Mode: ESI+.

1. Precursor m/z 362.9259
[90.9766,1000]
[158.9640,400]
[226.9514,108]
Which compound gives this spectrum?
Likely salt cluster ion: C5H5O10Na6+. tR 11.8 min.

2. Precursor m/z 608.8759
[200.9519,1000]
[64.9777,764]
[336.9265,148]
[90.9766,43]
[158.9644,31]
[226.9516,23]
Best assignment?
Reads as inorganic or metal-containing ion. tR 11.8 min.

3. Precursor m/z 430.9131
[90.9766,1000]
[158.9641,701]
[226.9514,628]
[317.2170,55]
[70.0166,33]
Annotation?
Likely salt cluster ion: C6H6O12Na7+. tR 11.1 min.

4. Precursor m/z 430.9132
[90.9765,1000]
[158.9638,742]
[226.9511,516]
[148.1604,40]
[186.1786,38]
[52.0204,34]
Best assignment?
Likely salt cluster ion: C6H6O12Na7+. tR 11.5 min.

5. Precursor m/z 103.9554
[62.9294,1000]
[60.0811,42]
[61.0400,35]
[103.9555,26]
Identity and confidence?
Reads as inorganic or metal-containing ion. This scan alone may not settle the call. tR 11.7 min.

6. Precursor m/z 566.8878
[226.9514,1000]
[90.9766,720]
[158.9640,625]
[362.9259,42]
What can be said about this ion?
Reads as inorganic or metal-containing ion. tR 11.9 min.

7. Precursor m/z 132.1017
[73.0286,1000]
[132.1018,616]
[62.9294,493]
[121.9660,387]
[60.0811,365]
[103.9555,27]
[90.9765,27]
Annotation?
Ion C6H14NO2+, likely [M]+ of C6H14NO2; structure open. Class: Organonitrogen compounds. tR 11.7 min.
Chance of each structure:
  2-formyloxyethyl(trimethyl)azanium, C[N+](C)(C)CCOC=O as [M]+, p=44%
  Beta-alanine betaine, C[N+](C)(C)CCC(=O)[O-] as [M+H]+, p=11%
  none of these, p=45%
Peaks:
  132.1018 precursor
  73.0286 C3H5O2+ (loss of C3H9N)
  60.0811 C3H10N+ (loss of C3H4O2)

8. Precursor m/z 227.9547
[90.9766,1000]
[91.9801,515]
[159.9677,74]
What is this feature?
Reads as inorganic or metal-containing ion. tR 11.9 min.

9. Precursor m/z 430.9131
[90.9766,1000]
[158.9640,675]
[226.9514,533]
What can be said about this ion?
Likely salt cluster ion: C6H6O12Na7+. tR 11.9 min.

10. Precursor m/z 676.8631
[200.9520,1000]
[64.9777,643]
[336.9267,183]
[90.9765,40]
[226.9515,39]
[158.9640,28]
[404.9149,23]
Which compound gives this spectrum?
Reads as inorganic or metal-containing ion. tR 11.9 min.

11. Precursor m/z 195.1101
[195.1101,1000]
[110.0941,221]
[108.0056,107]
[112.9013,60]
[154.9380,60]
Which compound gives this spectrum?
Tentative composition C8H16N2NaO2+. tR 11.7 min.
Peaks:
  195.1101 precursor
  110.0941 C5H13NNa+ (loss of C3H3NO2)
  108.0056 C3H3NNaO2+ (loss of C5H13N)

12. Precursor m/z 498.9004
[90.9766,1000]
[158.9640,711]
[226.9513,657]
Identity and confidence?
Likely salt cluster ion: C7H3O10F6Na6+. tR 11.8 min.

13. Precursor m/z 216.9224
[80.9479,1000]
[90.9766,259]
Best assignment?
Likely salt cluster ion: C2H2O4ClNa4+. tR 11.8 min.

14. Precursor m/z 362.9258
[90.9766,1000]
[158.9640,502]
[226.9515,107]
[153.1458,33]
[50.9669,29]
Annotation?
Likely salt cluster ion: C5H5O10Na6+. tR 11.0 min.

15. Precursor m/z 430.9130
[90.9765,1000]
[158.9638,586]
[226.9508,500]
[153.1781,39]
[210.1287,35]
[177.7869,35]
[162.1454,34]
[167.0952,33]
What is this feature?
Likely salt cluster ion: C6H6O12Na7+. tR 10.7 min.

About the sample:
Source given for the study: environmental samples
Mass spectrometer: Q Exactive
Run details: material: soil; method: C18 reversed-phase, positive mode, Q Exactive DDA
Dataset: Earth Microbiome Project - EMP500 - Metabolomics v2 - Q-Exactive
